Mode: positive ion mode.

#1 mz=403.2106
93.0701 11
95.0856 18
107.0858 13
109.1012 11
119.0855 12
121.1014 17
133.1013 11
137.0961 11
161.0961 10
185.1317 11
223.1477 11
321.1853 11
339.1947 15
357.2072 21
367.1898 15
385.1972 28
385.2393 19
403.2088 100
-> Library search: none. No confident formula. Neutral losses: 2 H2O to 367.1898, CH2O2 + H2O to 339.1947, C6H12O6 to 223.1477. Fragments with one fitting formula: 137.0961 C9H13O+, 133.1013 C10H13+, 121.1014 C9H13+, 119.0855 C9H11+, 109.1012 C8H13+, 107.0858 C8H11+, 95.0856 C7H11+, 93.0701 C7H9+. Retention time: 9.0 min.

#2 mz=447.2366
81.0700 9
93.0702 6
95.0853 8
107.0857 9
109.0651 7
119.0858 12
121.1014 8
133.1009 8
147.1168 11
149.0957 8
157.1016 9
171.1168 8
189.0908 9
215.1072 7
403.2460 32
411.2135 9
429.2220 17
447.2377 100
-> Best ion formula, uncertain: C25H35O7+. Estimated probability 0.85. Retention time: 9.0 min.
Assigned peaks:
  447.2377 = C25H35O7+ precursor
  215.1072 = C14H15O2+
  189.0908 = C12H13O2+
  171.1168 = C13H15+
  157.1016 = C12H13+
  149.0957 = C10H13O+
  147.1168 = C11H15+
  133.1009 = C10H13+
  121.1014 = C9H13+
  119.0858 = C9H11+
  109.0651 = C7H9O+
  107.0857 = C8H11+
  95.0853 = C7H11+
  93.0702 = C7H9+
  81.0700 = C6H9+

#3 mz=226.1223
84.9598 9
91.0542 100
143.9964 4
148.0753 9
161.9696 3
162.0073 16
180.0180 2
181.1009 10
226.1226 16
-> Best ion formula, uncertain: C15H16NO+. Estimated probability 0.82. Retention time: 9.1 min.
Assigned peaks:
  226.1226 = C15H16NO+ precursor
  181.1009 = C14H13+
  148.0753 = C9H10NO+
  91.0542 = C7H7+

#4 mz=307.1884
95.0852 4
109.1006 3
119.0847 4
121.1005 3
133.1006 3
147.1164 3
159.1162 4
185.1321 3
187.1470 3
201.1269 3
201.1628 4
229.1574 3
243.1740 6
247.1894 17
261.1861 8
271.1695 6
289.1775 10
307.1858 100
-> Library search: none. No confident formula. Neutral losses: H2O to 289.1775. Fragments with one fitting formula: 147.1164 C11H15+, 133.1006 C10H13+, 109.1006 C8H13+, 95.0852 C7H11+. Retention time: 9.2 min.

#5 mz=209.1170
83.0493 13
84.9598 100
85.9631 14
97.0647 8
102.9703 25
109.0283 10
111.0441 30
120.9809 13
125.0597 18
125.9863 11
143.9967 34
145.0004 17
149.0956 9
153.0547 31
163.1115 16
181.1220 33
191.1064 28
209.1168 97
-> Ion formula C12H17O3+; adduct and structure open. Retention time: 9.3 min.

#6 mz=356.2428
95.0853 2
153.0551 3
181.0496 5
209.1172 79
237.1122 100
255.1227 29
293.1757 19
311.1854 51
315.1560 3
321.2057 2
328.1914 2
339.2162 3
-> Ion C19H34NO5+, likely [M+NH4]+ of C19H30O5; structure open. Estimated probability 0.87. Retention time: 9.3 min.
Assigned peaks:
  311.1854 = C17H27O5+
  293.1757 = C17H25O4+
  255.1227 = C13H19O5+
  209.1172 = C12H17O3+
  181.0496 = C9H9O4+

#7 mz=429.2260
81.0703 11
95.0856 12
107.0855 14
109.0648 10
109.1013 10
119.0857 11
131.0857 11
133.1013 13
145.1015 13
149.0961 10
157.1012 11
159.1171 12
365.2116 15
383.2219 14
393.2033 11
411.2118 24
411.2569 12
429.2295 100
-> Best ion formula, uncertain: C25H33O6+. This scan alone may not settle the call. Estimated probability 0.78. Retention time: 9.3 min.
Assigned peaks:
  429.2295 = C25H33O6+ precursor
  383.2219 = C24H31O4+
  365.2116 = C24H29O3+
  159.1171 = C12H15+
  157.1012 = C12H13+
  149.0961 = C10H13O+
  145.1015 = C11H13+
  133.1013 = C10H13+
  131.0857 = C10H11+
  119.0857 = C9H11+
  109.1013 = C8H13+
  109.0648 = C7H9O+
  107.0855 = C8H11+
  95.0856 = C7H11+
  81.0703 = C6H9+

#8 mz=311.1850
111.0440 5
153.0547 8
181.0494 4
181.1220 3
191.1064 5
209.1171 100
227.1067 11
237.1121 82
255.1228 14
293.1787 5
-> Best ion formula, uncertain: C17H27O5+. Estimated probability 0.83. Retention time: 9.3 min.
Assigned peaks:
  255.1228 = C13H19O5+
  237.1121 = C13H17O4+
  227.1067 = C15H15O2+
  209.1171 = C12H17O3+
  191.1064 = C12H15O2+
  181.0494 = C9H9O4+
  153.0547 = C8H9O3+
  111.0440 = C6H7O2+

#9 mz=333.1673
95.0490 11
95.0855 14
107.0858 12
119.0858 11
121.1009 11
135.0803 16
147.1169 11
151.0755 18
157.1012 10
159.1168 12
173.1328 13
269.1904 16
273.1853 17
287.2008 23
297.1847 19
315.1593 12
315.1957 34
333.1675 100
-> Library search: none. No confident formula. Fragments with one fitting formula: 173.1328 C13H17+, 159.1168 C12H15+, 157.1012 C12H13+, 151.0755 C9H11O2+, 147.1169 C11H15+, 135.0803 C9H11O+, 121.1009 C9H13+, 119.0858 C9H11+, 107.0858 C8H11+, 95.0855 C7H11+, 95.0490 C6H7O+. Retention time: 9.3 min.

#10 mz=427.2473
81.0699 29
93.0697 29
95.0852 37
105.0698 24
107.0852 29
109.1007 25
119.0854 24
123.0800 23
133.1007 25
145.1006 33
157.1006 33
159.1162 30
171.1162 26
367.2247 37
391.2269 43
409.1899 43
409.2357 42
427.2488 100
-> Best ion formula, uncertain: C26H35O5+. Estimated probability 0.56. Retention time: 9.4 min.
Assigned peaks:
  427.2488 = C26H35O5+ precursor
  409.2357 = C26H33O4+
  391.2269 = C26H31O3+
  171.1162 = C13H15+
  159.1162 = C12H15+
  157.1006 = C12H13+
  145.1006 = C11H13+
  133.1007 = C10H13+
  123.0800 = C8H11O+
  119.0854 = C9H11+
  109.1007 = C8H13+
  107.0852 = C8H11+
  105.0698 = C8H9+
  95.0852 = C7H11+
  93.0697 = C7H9+
  81.0699 = C6H9+

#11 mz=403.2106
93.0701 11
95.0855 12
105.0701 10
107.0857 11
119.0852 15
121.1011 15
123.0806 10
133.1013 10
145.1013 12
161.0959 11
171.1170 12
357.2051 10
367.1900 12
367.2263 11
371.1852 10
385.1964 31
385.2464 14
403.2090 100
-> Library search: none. No confident formula. Neutral losses: CH4O to 371.1852, 2 H2O to 367.1900, CH2O2 to 357.2051. Fragments with one fitting formula: 171.1170 C13H15+, 145.1013 C11H13+, 133.1013 C10H13+, 123.0806 C8H11O+, 121.1011 C9H13+, 119.0852 C9H11+, 107.0857 C8H11+, 105.0701 C8H9+, 95.0855 C7H11+, 93.0701 C7H9+. Retention time: 9.4 min.

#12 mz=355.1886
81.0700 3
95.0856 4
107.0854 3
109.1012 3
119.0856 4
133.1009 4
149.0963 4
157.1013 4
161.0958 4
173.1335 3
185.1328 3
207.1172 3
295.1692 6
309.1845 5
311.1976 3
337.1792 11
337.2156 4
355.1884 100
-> Ion formula C20H28NaO4+; adduct and structure open. This ion alone may not settle the call. Estimated probability 0.95. Retention time: 9.4 min.
Assigned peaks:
  355.1884 = C20H28NaO4+ precursor
  311.1976 = C19H28NaO2+
  295.1692 = C20H23O2+
  185.1328 = C14H17+
  173.1335 = C13H17+
  161.0958 = C11H13O+
  157.1013 = C12H13+
  149.0963 = C10H13O+
  133.1009 = C10H13+
  119.0856 = C9H11+
  109.1012 = C8H13+
  107.0854 = C8H11+
  95.0856 = C7H11+
  81.0700 = C6H9+

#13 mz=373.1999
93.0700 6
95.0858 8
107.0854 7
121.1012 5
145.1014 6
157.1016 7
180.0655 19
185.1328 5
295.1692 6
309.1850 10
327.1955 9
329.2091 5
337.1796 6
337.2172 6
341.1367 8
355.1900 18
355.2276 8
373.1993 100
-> Best ion formula, uncertain: C22H29O5+. Estimated probability 0.82. Retention time: 9.4 min.
Assigned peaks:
  373.1993 = C22H29O5+ precursor
  355.1900 = C22H27O4+
  337.1796 = C22H25O3+
  327.1955 = C21H27O3+
  309.1850 = C21H25O2+
  295.1692 = C20H23O2+
  185.1328 = C14H17+
  157.1016 = C12H13+
  145.1014 = C11H13+
  121.1012 = C9H13+
  107.0854 = C8H11+
  95.0858 = C7H11+
  93.0700 = C7H9+

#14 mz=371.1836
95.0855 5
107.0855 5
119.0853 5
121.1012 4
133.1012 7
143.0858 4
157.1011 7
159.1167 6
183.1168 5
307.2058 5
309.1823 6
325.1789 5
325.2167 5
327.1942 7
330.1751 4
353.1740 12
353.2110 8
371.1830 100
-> Ion C20H28NaO5+, likely [M+Na]+ of C20H28O5; structure open. This ion alone may not settle the call. Estimated probability 0.80. Retention time: 9.5 min.
Assigned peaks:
  371.1830 = C20H28NaO5+ precursor
  327.1942 = C19H28NaO3+
  309.1823 = C19H26NaO2+
  183.1168 = C14H15+
  159.1167 = C12H15+
  157.1011 = C12H13+
  143.0858 = C11H11+
  133.1012 = C10H13+
  121.1012 = C9H13+
  119.0853 = C9H11+
  107.0855 = C8H11+
  95.0855 = C7H11+

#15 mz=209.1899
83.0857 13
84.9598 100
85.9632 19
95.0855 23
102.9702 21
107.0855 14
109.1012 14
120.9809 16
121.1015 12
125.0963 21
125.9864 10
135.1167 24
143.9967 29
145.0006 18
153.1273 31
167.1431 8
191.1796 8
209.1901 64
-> Ion formula C14H25O+; adduct and structure open. Retention time: 9.5 min.

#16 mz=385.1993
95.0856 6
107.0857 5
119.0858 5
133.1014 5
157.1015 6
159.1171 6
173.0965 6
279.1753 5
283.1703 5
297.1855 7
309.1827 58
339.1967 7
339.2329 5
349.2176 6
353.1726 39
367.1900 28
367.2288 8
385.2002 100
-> Best ion formula, uncertain: C23H29O5+. May be an in-source fragment. Retention time: 9.5 min.

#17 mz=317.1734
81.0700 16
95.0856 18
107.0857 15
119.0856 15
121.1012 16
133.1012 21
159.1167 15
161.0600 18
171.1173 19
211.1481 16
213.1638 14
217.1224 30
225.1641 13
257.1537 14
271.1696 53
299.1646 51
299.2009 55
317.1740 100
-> Ion C19H25O4+, likely [M+H]+ of C19H24O4; structure open. Estimated probability 0.70. Retention time: 9.5 min.
Assigned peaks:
  317.1740 = C19H25O4+ precursor
  299.1646 = C19H23O3+
  271.1696 = C18H23O2+
  257.1537 = C17H21O2+
  225.1641 = C17H21+
  217.1224 = C14H17O2+
  213.1638 = C16H21+
  211.1481 = C16H19+
  171.1173 = C13H15+
  161.0600 = C10H9O2+
  159.1167 = C12H15+
  133.1012 = C10H13+
  121.1012 = C9H13+
  119.0856 = C9H11+
  107.0857 = C8H11+
  95.0856 = C7H11+
  81.0700 = C6H9+

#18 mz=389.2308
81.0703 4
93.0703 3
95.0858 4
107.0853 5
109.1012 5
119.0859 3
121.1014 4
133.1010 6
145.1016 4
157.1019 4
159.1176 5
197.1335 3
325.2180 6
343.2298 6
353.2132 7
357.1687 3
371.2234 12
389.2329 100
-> Ion formula C23H33O5+; adduct and structure open. This scan alone may not settle the call. Estimated probability 0.97. Retention time: 9.7 min.
Assigned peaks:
  389.2329 = C23H33O5+ precursor
  197.1335 = C15H17+
  159.1176 = C12H15+
  157.1019 = C12H13+
  145.1016 = C11H13+
  133.1010 = C10H13+
  121.1014 = C9H13+
  119.0859 = C9H11+
  109.1012 = C8H13+
  107.0853 = C8H11+
  95.0858 = C7H11+
  93.0703 = C7H9+
  81.0703 = C6H9+

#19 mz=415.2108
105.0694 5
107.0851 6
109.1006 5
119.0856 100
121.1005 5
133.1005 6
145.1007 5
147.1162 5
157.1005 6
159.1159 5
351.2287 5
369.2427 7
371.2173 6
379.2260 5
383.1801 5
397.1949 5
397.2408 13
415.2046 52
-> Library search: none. No confident formula. Fragments with one fitting formula: 119.0856 C9H11+, 109.1006 C8H13+, 107.0851 C8H11+. Retention time: 9.7 min.

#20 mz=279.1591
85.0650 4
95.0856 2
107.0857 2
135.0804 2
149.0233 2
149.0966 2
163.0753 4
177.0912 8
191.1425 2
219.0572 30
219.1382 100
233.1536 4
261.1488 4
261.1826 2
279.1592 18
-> Ion C16H23O4+, likely [M+H]+ of C16H22O4; structure open. Estimated probability 0.87. Retention time: 9.7 min.
Assigned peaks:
  279.1592 = C16H23O4+ precursor
  219.1382 = C14H19O2+
  177.0912 = C11H13O2+
  163.0753 = C10H11O2+

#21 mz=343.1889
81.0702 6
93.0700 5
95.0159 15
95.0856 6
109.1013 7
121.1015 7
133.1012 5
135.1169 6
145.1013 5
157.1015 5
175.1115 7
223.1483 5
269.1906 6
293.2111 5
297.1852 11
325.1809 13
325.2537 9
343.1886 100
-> Best ion formula, uncertain: C21H27O4+. This scan alone may not settle the call. Estimated probability 0.86. Retention time: 9.8 min.
Assigned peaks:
  343.1886 = C21H27O4+ precursor
  325.1809 = C21H25O3+
  297.1852 = C20H25O2+
  269.1906 = C19H25O+
  223.1483 = C17H19+
  175.1115 = C12H15O+
  157.1015 = C12H13+
  145.1013 = C11H13+
  135.1169 = C10H15+
  133.1012 = C10H13+
  121.1015 = C9H13+
  109.1013 = C8H13+
  95.0856 = C7H11+
  93.0700 = C7H9+
  81.0702 = C6H9+

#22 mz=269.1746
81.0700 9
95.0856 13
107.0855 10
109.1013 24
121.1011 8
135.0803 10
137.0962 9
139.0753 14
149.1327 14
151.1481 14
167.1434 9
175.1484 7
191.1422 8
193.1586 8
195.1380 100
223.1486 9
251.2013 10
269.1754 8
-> Ion C15H25O4+, likely [M+H]+ of C15H24O4; structure open. Estimated probability 0.90. Retention time: 9.8 min.
Assigned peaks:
  269.1754 = C15H25O4+ precursor
  195.1380 = C12H19O2+
  193.1586 = C13H21O+
  191.1422 = C13H19O+
  175.1484 = C13H19+
  167.1434 = C11H19O+
  151.1481 = C11H19+
  149.1327 = C11H17+
  139.0753 = C8H11O2+
  137.0962 = C9H13O+
  135.0803 = C9H11O+
  121.1011 = C9H13+
  109.1013 = C8H13+
  107.0855 = C8H11+
  95.0856 = C7H11+
  81.0700 = C6H9+

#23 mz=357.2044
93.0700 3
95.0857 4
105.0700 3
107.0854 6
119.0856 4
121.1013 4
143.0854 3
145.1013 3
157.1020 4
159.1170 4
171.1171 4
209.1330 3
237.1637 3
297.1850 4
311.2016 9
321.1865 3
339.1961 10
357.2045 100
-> Best ion formula, uncertain: C22H29O4+. This scan alone may not settle the call. Estimated probability 0.72. Retention time: 9.9 min.
Assigned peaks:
  357.2045 = C22H29O4+ precursor
  339.1961 = C22H27O3+
  311.2016 = C21H27O2+
  297.1850 = C20H25O2+
  237.1637 = C18H21+
  209.1330 = C16H17+
  171.1171 = C13H15+
  159.1170 = C12H15+
  157.1020 = C12H13+
  145.1013 = C11H13+
  143.0854 = C11H11+
  121.1013 = C9H13+
  119.0856 = C9H11+
  107.0854 = C8H11+
  105.0700 = C8H9+
  95.0857 = C7H11+
  93.0700 = C7H9+

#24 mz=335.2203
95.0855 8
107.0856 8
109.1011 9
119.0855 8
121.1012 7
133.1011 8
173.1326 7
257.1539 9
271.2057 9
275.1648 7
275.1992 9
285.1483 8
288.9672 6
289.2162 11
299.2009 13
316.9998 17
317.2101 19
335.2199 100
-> Best ion formula, uncertain: C20H31O4+. This scan alone may not settle the call. Estimated probability 0.88. Retention time: 9.9 min.
Assigned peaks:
  335.2199 = C20H31O4+ precursor
  317.2101 = C20H29O3+
  299.2009 = C20H27O2+
  289.2162 = C19H29O2+
  275.1648 = C17H23O3+
  271.2057 = C19H27O+
  257.1539 = C17H21O2+
  173.1326 = C13H17+
  133.1011 = C10H13+
  121.1012 = C9H13+
  119.0855 = C9H11+
  109.1011 = C8H13+
  107.0856 = C8H11+
  95.0855 = C7H11+

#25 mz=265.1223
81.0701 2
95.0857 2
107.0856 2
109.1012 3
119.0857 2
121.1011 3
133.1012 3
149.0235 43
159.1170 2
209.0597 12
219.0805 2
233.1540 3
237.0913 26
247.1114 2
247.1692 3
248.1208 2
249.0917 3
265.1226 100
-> Ion C18H17O2+, likely [M+H]+ of C18H16O2; structure open. Retention time: 9.9 min.

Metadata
Source given for the study: environmental samples
Instrument: Q Exactive
Sample metadata: extract: solid phase extraction (PPL), methanol; material: dissolved organic matter from seawater (PPL extract); setting: oxycline; method: C18 reverse phase, Q Exactive, positive ESI
Title: Lab ETNP 2017 and 2018
Repository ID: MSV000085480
